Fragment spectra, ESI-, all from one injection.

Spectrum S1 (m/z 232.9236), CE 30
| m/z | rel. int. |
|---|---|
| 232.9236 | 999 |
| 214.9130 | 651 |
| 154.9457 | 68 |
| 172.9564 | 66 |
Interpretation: Likely inorganic or metal-containing ion. (p = 0.80). Retention time: 269 s.

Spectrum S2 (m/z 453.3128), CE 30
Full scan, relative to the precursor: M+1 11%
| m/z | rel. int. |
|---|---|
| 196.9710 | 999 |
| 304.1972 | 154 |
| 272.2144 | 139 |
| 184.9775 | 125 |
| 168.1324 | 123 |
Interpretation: Ion formula C27H46ClO3-; adduct and structure open. Another ion of the same compound would help confirm this. Some main peaks are unassigned, so the spectrum may be mixed. Retention time: 267 s.

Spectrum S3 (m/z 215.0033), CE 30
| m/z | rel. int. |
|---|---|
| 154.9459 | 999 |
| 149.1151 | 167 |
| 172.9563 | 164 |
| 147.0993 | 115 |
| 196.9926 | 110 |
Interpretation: Formula candidates: C10H9Cl2O- 0.71. The first would be C10H10Cl2O as [M-H]-. Assuming C10H9Cl2O-: main product ions: 196.9926 C10H7Cl2-, 172.9563 C7H3Cl2O-. The spectrum may be mixed. Retention time: 276 s.

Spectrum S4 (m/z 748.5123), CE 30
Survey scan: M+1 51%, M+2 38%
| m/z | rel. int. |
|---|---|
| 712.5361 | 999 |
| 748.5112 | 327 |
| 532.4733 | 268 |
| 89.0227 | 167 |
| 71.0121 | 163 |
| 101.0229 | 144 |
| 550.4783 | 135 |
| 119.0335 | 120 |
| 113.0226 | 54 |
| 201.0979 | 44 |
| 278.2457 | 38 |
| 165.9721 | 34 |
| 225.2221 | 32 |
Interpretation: Probably HexCer 34:2;O3, C40H75NO9, as [M+Cl]-. This scan alone may not settle the call. (p = 0.82). Retention time: 272 s.
Annotated peaks: 119.0335 C4H7O4-; 532.4733 C36H65Cl-•; 712.5361 C40H74NO9- loss of HCl; 748.5112 C40H75ClNO9- precursor

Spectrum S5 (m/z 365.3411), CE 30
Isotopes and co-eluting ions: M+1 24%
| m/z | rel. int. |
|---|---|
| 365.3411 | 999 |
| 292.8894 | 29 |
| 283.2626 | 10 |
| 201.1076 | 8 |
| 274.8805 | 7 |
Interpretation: Ion formula C24H45O2-; adduct and structure open. Retention time: 266 s.

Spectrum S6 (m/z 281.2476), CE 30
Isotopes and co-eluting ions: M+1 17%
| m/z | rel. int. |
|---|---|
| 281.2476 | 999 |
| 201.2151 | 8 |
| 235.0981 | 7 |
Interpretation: Best ion formula, uncertain: C18H33O2-. This scan alone may not settle the call. Retention time: 271 s.

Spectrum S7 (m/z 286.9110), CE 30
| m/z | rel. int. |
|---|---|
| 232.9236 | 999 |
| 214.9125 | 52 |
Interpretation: Likely inorganic or metal-containing ion. This scan alone may not settle the call. (p = 0.78). Retention time: 269 s.

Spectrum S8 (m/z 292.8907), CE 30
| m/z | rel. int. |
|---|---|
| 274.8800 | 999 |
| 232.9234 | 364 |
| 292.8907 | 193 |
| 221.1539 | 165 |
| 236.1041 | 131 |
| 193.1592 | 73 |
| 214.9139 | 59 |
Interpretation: Likely inorganic or metal-containing ion. (p = 0.80) The spectrum may be mixed. Retention time: 273 s.

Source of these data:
Mass spectrometer: Thermo Q Exactive Plus Orbitrap
Run type: pooled QC
Method: CSH, negative mode
Sample metadata: material: Jejunum
Project: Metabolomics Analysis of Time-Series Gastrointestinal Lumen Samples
